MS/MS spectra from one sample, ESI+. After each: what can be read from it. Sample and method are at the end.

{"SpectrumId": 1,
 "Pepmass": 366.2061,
 "peaks": {"72.0800": [19, "C4H10N+"],"155.0784": 20,"193.1317": 78,"197.1271": [15, "C10H17N2O2+"],"221.1292": [100, "C12H17N2O2+"],"222.1355": 15,"249.1249": [17, "C16H15N3+•"],"320.1962": [23, "C17H26N3O3+ loss of CH2O2"],"336.1883": 24,"338.2045": [25, "C17H28N3O4+ loss of CO"]}}
Ion C18H28N3O5+, likely [M+H]+ of C18H27N3O5; structure open. RT = 3.4 min

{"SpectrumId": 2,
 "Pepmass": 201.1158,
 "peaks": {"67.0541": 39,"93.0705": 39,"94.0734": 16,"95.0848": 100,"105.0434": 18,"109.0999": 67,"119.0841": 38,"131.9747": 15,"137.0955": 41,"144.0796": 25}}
Candidate ion formulas, none certain: C11H13N4+ (57% of fragment height). The first would be C11H12N4 as [M+H]+. Assuming C11H13N4+: fragment formulas: 144.0796 C10H10N+, 105.0434 C6H5N2+, 95.0848 C7H11+, 93.0705 C7H9+, 67.0541 C5H7+. RT = 3.5 min

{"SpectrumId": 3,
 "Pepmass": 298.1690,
 "peaks": {"93.0696": [11, "C7H9+"],"109.0646": [18, "C7H9O+"],"129.0694": [11, "C10H9+"],"189.1290": 11,"217.1226": [38, "C14H17O2+ loss of CH7NO3"],"235.1325": [100, "C14H19O3+ loss of CH5NO2"],"236.1348": 20,"245.1160": [14, "C15H17O3+ loss of 2 H2O + NH3"],"263.1259": [36, "C15H19O4+ loss of H2O + NH3"],"264.1299": 12}}
Ion formula probably C15H24NO5+. RT = 3.3 min

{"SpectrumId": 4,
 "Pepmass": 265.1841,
 "peaks": {"69.0700": [25, "C5H9+"],"73.0279": [24, "C3H5O2+"],"79.0547": [19, "C6H7+"],"91.0541": [30, "C7H7+"],"95.0855": [22, "C7H11+"],"107.0482": [100, "C7H7O+"],"109.0629": 15,"149.1313": [24, "C11H17+"],"177.1270": [51, "C12H17O+ loss of C4H8O2"],"191.1429": [16, "C13H19O+ loss of C3H6O2"]}}
Ion formula probably C16H25O3+. A better scan would help confirm this. RT = 3.1 min

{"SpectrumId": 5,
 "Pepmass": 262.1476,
 "peaks": {"91.0542": [100, "C7H7+"],"105.0696": [23, "C8H9+"],"115.0543": [25, "C9H7+"],"141.0698": [21, "C11H9+"],"160.0755": [57, "C10H10NO+"],"161.0801": 32,"165.0542": [21, "C9H9O3+ loss of C6H11N"],"174.0907": [76, "C11H12NO+ loss of C4H8O2"],"216.1375": [23, "C14H18NO+ loss of CH2O2"],"244.0584": 40}}
Ion formula probably C15H20NO3+. RT = 3.1 min

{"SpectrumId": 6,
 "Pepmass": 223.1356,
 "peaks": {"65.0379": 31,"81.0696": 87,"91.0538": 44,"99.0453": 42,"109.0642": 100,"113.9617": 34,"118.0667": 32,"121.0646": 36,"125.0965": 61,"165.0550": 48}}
Ion formula C13H19O3+; adduct and structure open. Much of the strong signal is not assigned to this ion. RT = 3.4 min

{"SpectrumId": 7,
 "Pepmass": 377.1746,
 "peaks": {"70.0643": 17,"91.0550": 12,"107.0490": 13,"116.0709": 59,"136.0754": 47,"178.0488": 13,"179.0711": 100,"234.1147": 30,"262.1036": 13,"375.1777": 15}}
Small ions: 116.0709 C5H10NO2+, 91.0550 C7H7+, 70.0643 C4H8N+. RT = 3.5 min

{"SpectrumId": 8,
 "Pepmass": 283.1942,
 "peaks": {"91.0531": [26, "C7H7+"],"95.0843": [20, "C7H11+"],"105.0698": [39, "C8H9+"],"109.0637": [24, "C7H9O+"],"119.0862": [30, "C9H11+"],"130.0650": 100,"133.1004": [21, "C10H13+"],"177.1298": 24,"237.1474": [50, "C14H21O3+ loss of C2H6O"],"247.1301": 22}}
Ion formula probably C16H27O4+. This ion alone may not settle the call. RT = 3.2 min

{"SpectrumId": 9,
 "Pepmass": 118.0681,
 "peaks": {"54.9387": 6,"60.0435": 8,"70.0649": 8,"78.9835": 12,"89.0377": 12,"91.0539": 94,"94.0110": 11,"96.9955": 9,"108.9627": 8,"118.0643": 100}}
Small ions: 70.0649 C4H8N+. RT = 3.1 min

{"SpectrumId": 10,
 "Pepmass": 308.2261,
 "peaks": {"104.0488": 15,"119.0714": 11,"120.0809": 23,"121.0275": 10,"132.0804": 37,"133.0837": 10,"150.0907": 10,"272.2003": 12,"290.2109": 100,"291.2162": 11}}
Candidate ion formulas, none certain: C18H30NO3+ (64% of fragment height). The first would be C18H29NO3 as [M+H]+. Assuming C18H30NO3+: assigned ions: 290.2109 C18H28NO2+, 272.2003 C18H26NO+, 150.0907 C9H12NO+, 132.0804 C9H10N+, 121.0275 C7H5O2+, 120.0809 C8H10N+, 104.0488 C7H6N+. Neutral losses: H2O to 290.2109, 2 H2O to 272.2003. RT = 3.5 min

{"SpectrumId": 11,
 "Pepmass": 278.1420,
 "peaks": {"91.0538": [100, "C7H7+"],"119.0863": [54, "C9H11+"],"128.0608": [37, "C10H8+•"],"149.0245": 33,"215.1071": [57, "C14H15O2+ loss of CH5NO2"],"217.1228": [87, "C14H17O2+ loss of CH3NO2"],"232.1346": 40,"234.1116": [87, "C13H16NO3+ loss of C2H4O"],"260.1288": [32, "C15H18NO3+ loss of H2O"],"278.1381": [69, "C15H20NO4+ (precursor)"]}}
[M+H]+ of C15H19NO4; best candidate, uncertain: Pinthunamide, CC(=CC(=O)CC12C(=O)OC3(C)CCC1CC32)C(N)=O. RT = 3.7 min.
Ranked candidates for C15H19NO4 [M+H]+: Pinthunamide, CC(=CC(=O)CC12C(=O)OC3(C)CCC1CC32)C(N)=O: 0.52; other: 0.48

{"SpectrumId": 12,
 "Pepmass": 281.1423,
 "peaks": {"69.0327": [34, "C4H5O+"],"91.0543": [38, "C7H7+"],"119.0850": [27, "C9H11+"],"143.0842": [32, "C11H11+"],"189.1268": [56, "C13H17O+ loss of C2H4O4"],"217.1212": [91, "C14H17O2+ loss of CH2O2 + H2O"],"234.1141": 31,"235.1322": [100, "C14H19O3+ loss of CH2O2"],"236.1333": 25,"245.1166": [26, "C15H17O3+ loss of 2 H2O"]}}
Ion formula probably C15H21O5+. RT = 3.3 min

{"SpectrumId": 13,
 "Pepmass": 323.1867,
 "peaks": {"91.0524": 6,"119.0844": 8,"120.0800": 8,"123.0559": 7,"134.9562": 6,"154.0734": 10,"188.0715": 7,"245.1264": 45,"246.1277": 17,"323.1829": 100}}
Small ions: 120.0800 C8H10N+. RT = 3.1 min

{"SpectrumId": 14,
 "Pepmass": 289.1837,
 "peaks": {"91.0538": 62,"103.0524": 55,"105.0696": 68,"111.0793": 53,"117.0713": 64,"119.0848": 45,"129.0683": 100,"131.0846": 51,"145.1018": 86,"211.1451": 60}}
Ion formula probably C18H25O3+. Much of the strong signal is not assigned to this ion. RT = 3.7 min

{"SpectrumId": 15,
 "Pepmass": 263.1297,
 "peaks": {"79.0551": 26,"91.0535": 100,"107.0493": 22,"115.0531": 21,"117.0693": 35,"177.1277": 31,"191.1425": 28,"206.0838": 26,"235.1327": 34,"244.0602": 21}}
Candidate ion formulas, none certain: C15H19O4+ (65% of fragment height). Assuming C15H19O4+: fragments: 235.1327 C14H19O3+, 191.1425 C13H19O+, 177.1277 C12H17O+, 117.0693 C9H9+, 115.0531 C9H7+, 107.0493 C7H7O+, 91.0535 C7H7+, 79.0551 C6H7+. Neutral losses: CO to 235.1327, C3H2O3 to 177.1277, C6H10O4 to 117.0693. RT = 3.3 min

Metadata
Sample origin: Stachybotrys
Instrument: Xevo G2 Q-Tof
Title: Stachybotrys at
MassIVE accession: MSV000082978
